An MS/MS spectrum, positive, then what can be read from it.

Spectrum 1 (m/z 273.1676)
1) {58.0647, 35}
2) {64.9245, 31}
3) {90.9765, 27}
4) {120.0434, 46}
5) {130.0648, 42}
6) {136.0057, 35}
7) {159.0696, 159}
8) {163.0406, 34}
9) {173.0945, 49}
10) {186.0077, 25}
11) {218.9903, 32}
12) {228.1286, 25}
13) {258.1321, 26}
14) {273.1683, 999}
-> By mass alone: 58.0647 C3H8N+. Elutes at 27.1 min.

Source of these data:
Species: Pseudomonas aeruginosa
Mass spectrometer: timsTOF Pro
Extract: methanol
Time: grown to OD600 about 2
Medium: LB medium
Method: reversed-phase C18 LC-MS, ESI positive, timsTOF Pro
Strain: isolate CH2690
Material: bacterial cell pellet
Study: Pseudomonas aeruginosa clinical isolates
